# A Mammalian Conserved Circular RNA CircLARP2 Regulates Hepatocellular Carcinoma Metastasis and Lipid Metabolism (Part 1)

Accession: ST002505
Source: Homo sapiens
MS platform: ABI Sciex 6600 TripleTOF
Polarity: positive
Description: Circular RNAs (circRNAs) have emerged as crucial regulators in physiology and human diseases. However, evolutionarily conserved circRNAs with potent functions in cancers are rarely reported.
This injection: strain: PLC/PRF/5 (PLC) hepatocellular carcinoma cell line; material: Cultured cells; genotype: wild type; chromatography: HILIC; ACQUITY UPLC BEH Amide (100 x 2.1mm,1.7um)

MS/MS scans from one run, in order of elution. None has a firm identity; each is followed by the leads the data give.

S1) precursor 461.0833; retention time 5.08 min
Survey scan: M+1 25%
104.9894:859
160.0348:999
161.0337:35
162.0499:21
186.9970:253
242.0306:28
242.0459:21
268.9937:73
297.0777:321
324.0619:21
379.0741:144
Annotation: Tentative formulas, best first: C17H19N4NaO8P+ (100% of fragment height).

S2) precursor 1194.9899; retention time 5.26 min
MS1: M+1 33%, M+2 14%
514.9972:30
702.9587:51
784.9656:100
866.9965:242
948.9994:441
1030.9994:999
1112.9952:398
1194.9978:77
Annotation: Likely salt cluster ion: C26H42O30Na14K+. A better scan would help confirm this.

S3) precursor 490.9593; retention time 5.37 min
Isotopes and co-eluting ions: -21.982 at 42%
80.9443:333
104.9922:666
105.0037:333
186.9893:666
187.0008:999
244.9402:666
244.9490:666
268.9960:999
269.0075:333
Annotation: Likely salt cluster ion: C10H15O10ClNa7+. A better scan would help confirm this.

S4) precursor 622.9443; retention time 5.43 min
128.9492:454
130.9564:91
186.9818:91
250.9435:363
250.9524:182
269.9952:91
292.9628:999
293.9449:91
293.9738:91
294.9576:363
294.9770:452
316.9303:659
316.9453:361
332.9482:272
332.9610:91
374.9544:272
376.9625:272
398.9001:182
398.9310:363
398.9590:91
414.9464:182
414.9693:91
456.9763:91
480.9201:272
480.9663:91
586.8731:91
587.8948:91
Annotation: Reads as inorganic or metal-containing ion.

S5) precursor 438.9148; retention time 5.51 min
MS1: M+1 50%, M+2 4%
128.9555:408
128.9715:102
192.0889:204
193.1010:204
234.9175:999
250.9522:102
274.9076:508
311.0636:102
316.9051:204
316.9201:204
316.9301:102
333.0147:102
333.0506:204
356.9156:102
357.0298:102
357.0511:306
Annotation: Reads as inorganic or metal-containing ion.

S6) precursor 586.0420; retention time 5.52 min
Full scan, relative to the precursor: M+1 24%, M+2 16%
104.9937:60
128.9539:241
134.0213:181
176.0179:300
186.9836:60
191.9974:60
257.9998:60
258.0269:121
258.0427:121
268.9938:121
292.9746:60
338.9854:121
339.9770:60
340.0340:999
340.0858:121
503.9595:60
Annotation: Unknown.

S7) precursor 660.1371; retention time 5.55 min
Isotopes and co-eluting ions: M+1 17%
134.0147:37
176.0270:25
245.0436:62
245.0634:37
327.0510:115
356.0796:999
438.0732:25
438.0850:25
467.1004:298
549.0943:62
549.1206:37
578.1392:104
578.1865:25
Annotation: Tentative formulas, best first: C19H35NO22P+ (94% of fragment height).

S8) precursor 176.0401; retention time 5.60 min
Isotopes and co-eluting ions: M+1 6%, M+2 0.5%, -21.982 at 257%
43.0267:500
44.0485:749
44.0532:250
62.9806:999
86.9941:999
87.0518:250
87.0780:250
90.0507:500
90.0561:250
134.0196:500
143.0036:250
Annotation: Fragments with one fitting formula: 90.0561 C3H8NO2+.

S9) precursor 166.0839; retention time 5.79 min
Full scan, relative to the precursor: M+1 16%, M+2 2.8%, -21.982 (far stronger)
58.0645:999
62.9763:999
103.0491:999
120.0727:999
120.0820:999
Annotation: Ion formula C7H13NNaO2+; adduct and structure open. This ion alone may not settle the call. Some main peaks are unassigned, so the spectrum may be mixed.

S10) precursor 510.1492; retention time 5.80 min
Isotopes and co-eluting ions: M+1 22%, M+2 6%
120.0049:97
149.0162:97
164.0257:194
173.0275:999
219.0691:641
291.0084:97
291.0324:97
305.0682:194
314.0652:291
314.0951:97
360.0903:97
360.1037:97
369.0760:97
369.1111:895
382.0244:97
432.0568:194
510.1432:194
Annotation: Tentative formulas, best first: C27H29NO5PS+ (96% of fragment height).

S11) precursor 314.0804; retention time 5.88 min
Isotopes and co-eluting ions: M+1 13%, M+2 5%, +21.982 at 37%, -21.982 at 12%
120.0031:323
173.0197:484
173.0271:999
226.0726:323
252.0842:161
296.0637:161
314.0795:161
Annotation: Tentative formulas, best first: C12H16N3O5S+ (89% of fragment height). The first would be C12H15N3O5S as [M+H]+. Assuming C12H16N3O5S+: peaks explained: 252.0842 C12H14NO5+, 173.0271 C7H9O3S+, 173.0197 C5H5N2O5+.

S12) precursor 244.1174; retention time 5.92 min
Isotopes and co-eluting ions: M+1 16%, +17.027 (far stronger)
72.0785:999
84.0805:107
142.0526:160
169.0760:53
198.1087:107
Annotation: Ion formula probably C11H18NO5+. This ion alone may not settle the call. Some main peaks are unassigned, so the spectrum may be mixed.

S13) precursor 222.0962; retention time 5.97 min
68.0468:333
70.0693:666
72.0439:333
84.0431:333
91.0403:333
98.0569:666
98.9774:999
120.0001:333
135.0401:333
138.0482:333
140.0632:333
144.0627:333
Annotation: Ion formula C8H16NO6+; adduct and structure open. A better scan would help confirm this. Some main peaks are unassigned, so the spectrum may be mixed. The spectrum may be mixed.

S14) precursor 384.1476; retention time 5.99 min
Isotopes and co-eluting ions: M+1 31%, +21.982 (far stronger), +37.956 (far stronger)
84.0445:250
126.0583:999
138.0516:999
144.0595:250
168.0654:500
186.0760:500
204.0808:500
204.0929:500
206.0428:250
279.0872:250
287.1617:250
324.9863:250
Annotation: Ion formula probably C14H26NO11+. This ion alone may not settle the call.

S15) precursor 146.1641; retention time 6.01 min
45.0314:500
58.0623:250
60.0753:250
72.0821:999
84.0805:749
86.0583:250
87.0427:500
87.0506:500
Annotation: Ion formula probably C7H20N3+. Some main peaks are unassigned, so the spectrum may be mixed. The spectrum may be mixed.
